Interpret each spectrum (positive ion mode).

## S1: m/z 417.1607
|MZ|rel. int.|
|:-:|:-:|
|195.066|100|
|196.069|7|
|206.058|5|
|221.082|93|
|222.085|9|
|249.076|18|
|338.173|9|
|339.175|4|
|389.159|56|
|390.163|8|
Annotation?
Ion formula probably C22H25O8+. Estimated probability 0.80. Observed at 10.1 min.
Peak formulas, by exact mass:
389.159: C21H25O7+ loss of CO
249.076: C13H13O5+
221.082: C12H13O4+
195.066: C10H11O4+

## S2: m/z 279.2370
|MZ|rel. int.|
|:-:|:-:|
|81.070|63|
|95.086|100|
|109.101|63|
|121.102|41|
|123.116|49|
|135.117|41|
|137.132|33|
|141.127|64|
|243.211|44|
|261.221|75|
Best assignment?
No confident match or formula. Observed at 10.3 min.

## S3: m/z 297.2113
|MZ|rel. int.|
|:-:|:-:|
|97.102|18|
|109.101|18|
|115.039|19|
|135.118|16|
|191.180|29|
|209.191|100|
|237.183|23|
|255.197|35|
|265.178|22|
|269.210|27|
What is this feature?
Low-mass fragments fit 135.118 C10H15+, 109.101 C8H13+, 97.102 C7H13+. Observed at 10.9 min.

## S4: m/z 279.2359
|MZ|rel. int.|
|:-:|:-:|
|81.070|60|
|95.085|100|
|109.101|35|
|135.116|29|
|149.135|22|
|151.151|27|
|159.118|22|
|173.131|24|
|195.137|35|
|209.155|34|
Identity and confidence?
Unassigned. Observed at 10.8 min.

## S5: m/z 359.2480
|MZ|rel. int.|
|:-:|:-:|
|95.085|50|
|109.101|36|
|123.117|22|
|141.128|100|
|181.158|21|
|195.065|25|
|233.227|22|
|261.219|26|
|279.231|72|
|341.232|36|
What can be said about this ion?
Low-mass fragments fit 123.117 C9H15+. Observed at 10.3 min.

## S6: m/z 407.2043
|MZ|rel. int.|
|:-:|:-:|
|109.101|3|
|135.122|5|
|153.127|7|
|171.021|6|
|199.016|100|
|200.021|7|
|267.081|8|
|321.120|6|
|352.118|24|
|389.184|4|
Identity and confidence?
Ion formula probably C16H28N6NaO5+. The call may need more than this one scan. Estimated probability 0.60. Observed at 10.8 min.
Peak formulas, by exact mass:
321.120: C12H18N4NaO5+ loss of C4H10N2
267.081: C7H12N6NaO4+
153.127: C10H17O+

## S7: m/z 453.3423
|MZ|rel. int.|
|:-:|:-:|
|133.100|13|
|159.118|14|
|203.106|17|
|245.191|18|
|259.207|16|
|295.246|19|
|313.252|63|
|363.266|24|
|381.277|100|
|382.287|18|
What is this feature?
Low-mass fragments fit 159.118 C12H15+. Observed at 11.2 min.

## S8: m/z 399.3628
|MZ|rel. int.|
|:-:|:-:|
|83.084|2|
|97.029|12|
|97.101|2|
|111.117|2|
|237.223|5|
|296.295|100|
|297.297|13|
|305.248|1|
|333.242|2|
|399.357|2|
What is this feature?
C23H47N2O3+; most likely C23H46N2O3 as [M+H]+. No structure assigned. Likely class: Carboxylic acids and derivatives. Estimated probability 0.70. Observed at 10.9 min.
Peak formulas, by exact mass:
399.357: C23H47N2O3+ (precursor)
296.295: C19H38NO+
237.223: C16H29O+
97.029: C5H5O2+
Structure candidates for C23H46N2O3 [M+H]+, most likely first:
pendecamaine, CCCCCCCCCCCCCCCC(=O)NCCC[N+](C)(C)CC(=O)[O-]: 50%
none of these: 50%

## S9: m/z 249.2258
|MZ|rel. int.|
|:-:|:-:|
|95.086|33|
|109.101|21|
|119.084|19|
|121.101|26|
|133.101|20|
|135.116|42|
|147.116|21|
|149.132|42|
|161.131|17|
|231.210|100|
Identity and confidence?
Unknown. Observed at 10.2 min.

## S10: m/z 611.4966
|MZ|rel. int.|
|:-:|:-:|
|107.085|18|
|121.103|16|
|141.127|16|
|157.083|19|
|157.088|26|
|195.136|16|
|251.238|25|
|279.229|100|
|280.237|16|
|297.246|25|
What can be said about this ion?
Unknown. Observed at 10.4 min.

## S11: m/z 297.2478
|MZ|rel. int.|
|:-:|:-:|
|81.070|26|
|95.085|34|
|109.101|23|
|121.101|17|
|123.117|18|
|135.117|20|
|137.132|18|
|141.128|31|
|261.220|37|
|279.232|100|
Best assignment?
Low-mass fragments fit 95.085 C7H11+, 81.070 C6H9+. Observed at 10.3 min.

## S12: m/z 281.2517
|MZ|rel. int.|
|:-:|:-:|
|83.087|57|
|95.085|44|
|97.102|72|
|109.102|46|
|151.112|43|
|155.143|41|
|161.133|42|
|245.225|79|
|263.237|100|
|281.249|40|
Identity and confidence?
Tentatively the lipid FA 18:2 (C18H32O2, [M+H]+). Estimated probability 0.54. Observed at 10.0 min.
Peak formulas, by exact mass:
281.249: C18H33O2+ (precursor)
263.237: C18H31O+ loss of H2O
245.225: C18H29+ loss of 2 H2O
155.143: C10H19O+
151.112: C10H15O+
109.102: C8H13+
97.102: C7H13+
95.085: C7H11+

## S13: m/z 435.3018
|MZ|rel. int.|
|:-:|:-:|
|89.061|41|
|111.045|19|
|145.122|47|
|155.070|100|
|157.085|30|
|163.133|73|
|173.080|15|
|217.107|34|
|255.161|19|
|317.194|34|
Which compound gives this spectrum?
[M+H]+ of C22H42O8; best candidate, uncertain: Bis[2-(2-butoxyethoxy)ethyl] hexandioate, CCCCOCCOCCOC(=O)CCCCC(=O)OCCOCCOCCCC. Estimated probability 0.66. Observed at 11.0 min.
Peak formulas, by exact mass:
317.194: C16H29O6+
217.107: C10H17O5+
173.080: C8H13O4+
163.133: C8H19O3+
157.085: C8H13O3+
155.070: C8H11O3+
145.122: C8H17O2+
111.045: C6H7O2+
89.061: C4H9O2+
Structure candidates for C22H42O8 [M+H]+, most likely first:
Bis[2-(2-butoxyethoxy)ethyl] hexandioate, CCCCOCCOCCOC(=O)CCCCC(=O)OCCOCCOCCCC: 66%
bis[2-[2-(2-methylpropoxy)ethoxy]ethyl] hexanedioate, CC(C)COCCOCCOC(=O)CCCCC(=O)OCCOCCOCC(C)C: 8%
bis[2-(2-butoxyethoxy)ethyl] 2-propylpropanedioate, CCCCOCCOCCOC(=O)C(CCC)C(=O)OCCOCCOCCCC: 4%
bis[2-(2-butoxyethoxy)ethyl] 3-methylpentanedioate, CCCCOCCOCCOC(=O)CC(C)CC(=O)OCCOCCOCCCC: 3%
none of these: 19%

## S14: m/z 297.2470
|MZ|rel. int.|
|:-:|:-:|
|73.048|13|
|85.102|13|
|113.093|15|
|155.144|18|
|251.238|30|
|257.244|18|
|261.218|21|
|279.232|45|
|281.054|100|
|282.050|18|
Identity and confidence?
Low-mass fragments fit 85.102 C6H13+. Observed at 9.9 min.

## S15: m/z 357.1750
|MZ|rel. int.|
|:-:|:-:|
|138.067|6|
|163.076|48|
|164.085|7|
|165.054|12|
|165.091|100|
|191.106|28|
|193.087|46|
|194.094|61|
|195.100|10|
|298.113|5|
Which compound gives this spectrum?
Ion formula probably C21H25O5+. Estimated probability 0.78. Observed at 10.1 min.
Peak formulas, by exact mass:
193.087: C11H13O3+
191.106: C12H15O2+
165.091: C10H13O2+
163.076: C10H11O2+
Structure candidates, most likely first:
C=CCc1cc(OC)c(OC(C)C(O)c2ccc(O)c(OC)c2)c(OC)c1 as [M+H-H2O]+: 10%
C=CCc1ccc(OC(C)C(=O)c2ccc(OC)c(OC)c2)c(OC)c1 as [M+H]+: 4%
none of these: 86%

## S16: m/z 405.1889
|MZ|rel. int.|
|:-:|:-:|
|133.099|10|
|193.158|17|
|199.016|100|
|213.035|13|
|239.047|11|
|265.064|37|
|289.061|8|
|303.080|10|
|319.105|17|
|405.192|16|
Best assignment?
No annotation. Observed at 11.3 min.

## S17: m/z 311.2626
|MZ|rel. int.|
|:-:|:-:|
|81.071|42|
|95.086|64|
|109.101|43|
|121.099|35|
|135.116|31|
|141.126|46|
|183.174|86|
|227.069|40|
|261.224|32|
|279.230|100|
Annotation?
Low-mass fragments fit 95.086 C7H11+, 81.071 C6H9+. Observed at 9.9 min.

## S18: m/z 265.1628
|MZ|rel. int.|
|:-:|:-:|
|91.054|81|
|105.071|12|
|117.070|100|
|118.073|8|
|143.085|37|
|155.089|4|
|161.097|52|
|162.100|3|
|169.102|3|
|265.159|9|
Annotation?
Low-mass fragments fit 117.070 C9H9+, 105.071 C8H9+, 91.054 C7H7+. Ranked ion formulas (unconfirmed): C16H25OS+, score 0.49. Observed at 11.4 min.

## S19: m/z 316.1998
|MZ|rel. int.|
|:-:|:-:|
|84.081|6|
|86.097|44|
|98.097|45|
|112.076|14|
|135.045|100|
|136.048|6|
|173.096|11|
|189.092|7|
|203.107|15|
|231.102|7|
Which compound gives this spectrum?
Low-mass fragments fit 98.097 C6H12N+, 86.097 C5H12N+, 84.081 C5H10N+. Observed at 10.1 min.

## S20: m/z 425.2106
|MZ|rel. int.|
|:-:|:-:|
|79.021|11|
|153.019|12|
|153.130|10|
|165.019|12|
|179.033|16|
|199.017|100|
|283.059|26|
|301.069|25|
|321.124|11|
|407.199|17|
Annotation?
C23H34ClO5+; most likely C23H33ClO5 as [M+H]+. No structure assigned. A better scan would help confirm this. Estimated probability 0.86. Observed at 10.9 min.
Peak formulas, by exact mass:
407.199: C23H32ClO4+ loss of H2O
321.124: C18H22ClO3+
179.033: C9H7O4+
165.019: C8H5O4+
153.019: C7H5O4+
Structure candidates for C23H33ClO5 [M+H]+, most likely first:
Chlorocylindrocarpol, CC(=CCc1c(O)c(Cl)c(C)c(C=O)c1O)CCC=C(C)CCC(O)C(C)(C)O: 19%
none of these: 81%

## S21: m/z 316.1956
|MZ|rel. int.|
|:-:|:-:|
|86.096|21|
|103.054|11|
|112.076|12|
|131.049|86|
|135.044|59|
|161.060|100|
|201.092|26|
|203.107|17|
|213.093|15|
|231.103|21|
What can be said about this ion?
C19H26NO3+; most likely C19H25NO3 as [M+H]+. No structure assigned. Estimated probability 0.76. Observed at 10.1 min.
Peak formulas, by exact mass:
231.103: C14H15O3+ loss of C5H11N
213.093: C14H13O2+
203.107: C13H15O2+
201.092: C13H13O2+
161.060: C10H9O2+
135.044: C8H7O2+
131.049: C9H7O+
112.076: C6H10NO+
103.054: C8H7+
86.096: C5H12N+

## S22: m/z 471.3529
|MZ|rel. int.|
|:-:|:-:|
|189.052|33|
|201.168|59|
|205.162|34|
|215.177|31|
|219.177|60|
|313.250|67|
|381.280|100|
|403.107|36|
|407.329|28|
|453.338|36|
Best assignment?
Ion formula probably C30H47O4+. Observed at 11.3 min.

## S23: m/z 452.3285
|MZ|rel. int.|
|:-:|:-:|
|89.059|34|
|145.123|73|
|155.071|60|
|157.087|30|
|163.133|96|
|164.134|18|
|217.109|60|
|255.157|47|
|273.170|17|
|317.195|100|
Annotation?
Composition C22H46NO8+; not identified further. Estimated probability 0.99. Observed at 11.1 min.
Peak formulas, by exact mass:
217.109: C10H17O5+
163.133: C8H19O3+
157.087: C8H13O3+
155.071: C8H11O3+
145.123: C8H17O2+
89.059: C4H9O2+

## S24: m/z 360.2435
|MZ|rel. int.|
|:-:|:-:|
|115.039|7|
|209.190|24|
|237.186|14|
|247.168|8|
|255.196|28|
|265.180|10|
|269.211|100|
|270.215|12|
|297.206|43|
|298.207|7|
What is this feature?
C18H34NO6+; most likely C18H30O6 as [M+NH4]+. No structure assigned. Estimated probability 0.76. Observed at 10.9 min.
Peak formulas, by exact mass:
297.206: C17H29O4+ loss of CH5NO2
269.211: C16H29O3+ loss of C2H5NO3
265.180: C16H25O3+ loss of C2H9NO3
255.196: C15H27O3+
247.168: C16H23O2+
237.186: C15H25O2+
209.190: C14H25O+
115.039: C5H7O3+
Structure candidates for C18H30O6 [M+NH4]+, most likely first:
2-(1-carboxydodecyl)-5-oxooxolane-2-carboxylic acid, CCCCCCCCCCCC(C(=O)O)C1(C(=O)O)CCC(=O)O1: 19%
2-(2-methoxycarbonyl-5-oxooxolan-2-yl)dodecanoic acid, CCCCCCCCCCC(C(=O)O)C1(C(=O)OC)CCC(=O)O1: 8%
none of these: 73%

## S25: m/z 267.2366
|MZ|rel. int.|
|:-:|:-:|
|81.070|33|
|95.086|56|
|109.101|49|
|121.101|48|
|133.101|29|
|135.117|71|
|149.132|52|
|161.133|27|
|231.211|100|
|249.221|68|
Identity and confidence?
Unknown. Observed at 10.2 min.

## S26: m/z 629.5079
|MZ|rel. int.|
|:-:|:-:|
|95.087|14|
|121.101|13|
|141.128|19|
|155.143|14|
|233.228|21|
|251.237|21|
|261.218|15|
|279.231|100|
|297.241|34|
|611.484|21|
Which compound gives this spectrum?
Ion formula probably C36H69O8+. A better scan would help confirm this. Estimated probability 0.80. Observed at 10.4 min.
Peak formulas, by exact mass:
297.241: C18H33O3+
279.231: C18H31O2+
251.237: C17H31O+
233.228: C17H29+
155.143: C10H19O+
141.128: C9H17O+
121.101: C9H13+
95.087: C7H11+

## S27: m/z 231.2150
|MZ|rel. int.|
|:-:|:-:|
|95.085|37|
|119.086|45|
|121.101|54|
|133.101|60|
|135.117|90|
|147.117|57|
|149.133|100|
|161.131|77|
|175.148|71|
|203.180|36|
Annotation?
Not annotated. Observed at 10.2 min.

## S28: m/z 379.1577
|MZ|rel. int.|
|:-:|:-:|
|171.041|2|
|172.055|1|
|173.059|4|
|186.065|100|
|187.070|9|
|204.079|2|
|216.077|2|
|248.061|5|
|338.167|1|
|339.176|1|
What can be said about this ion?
[M+Na]+ of C21H24O5; best candidate, uncertain: C=CCc1ccc(OC(C)C(=O)c2ccc(OC)c(OC)c2)c(OC)c1. Likely class: Organooxygen compounds. Estimated probability 0.61. Observed at 10.1 min.
Structure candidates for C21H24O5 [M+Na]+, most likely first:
C=CCc1ccc(OC(C)C(=O)c2ccc(OC)c(OC)c2)c(OC)c1: 61%
none of these: 39%

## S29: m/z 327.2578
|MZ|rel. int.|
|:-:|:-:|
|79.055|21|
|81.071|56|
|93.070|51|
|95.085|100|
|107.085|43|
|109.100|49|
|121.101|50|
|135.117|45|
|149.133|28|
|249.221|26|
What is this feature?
Ion formula probably C19H35O4+. Likely class: Fatty Acyls. A better scan would help confirm this. Estimated probability 0.89. Observed at 10.6 min.
Peak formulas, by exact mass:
249.221: C17H29O+ loss of C2H6O3
149.133: C11H17+
135.117: C10H15+
121.101: C9H13+
109.100: C8H13+
107.085: C8H11+
95.085: C7H11+
93.070: C7H9+
81.071: C6H9+
79.055: C6H7+
Structure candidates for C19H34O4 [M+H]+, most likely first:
Avocadyne Acetate, C#CCCCCCCCCCCCC(O)CC(O)COC(C)=O: 27%
1,2-dihydroxyheptadec-16-yn-4-yl acetate, C#CCCCCCCCCCCCC(CC(O)CO)OC(C)=O: 4%
none of these: 69%

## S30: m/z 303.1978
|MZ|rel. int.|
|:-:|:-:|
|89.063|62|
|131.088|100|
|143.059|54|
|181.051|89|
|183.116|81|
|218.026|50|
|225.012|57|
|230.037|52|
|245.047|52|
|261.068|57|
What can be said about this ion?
Unassigned. Observed at 11.2 min.

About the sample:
MS platform: Maxis II HD Bruker q-TOF
Material: NIH natural products library plate 15
Method: filtering window 2 Da
Dataset: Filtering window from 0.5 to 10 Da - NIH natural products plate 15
Tags: Spectral libraries, Filtering windows, NIH
Repository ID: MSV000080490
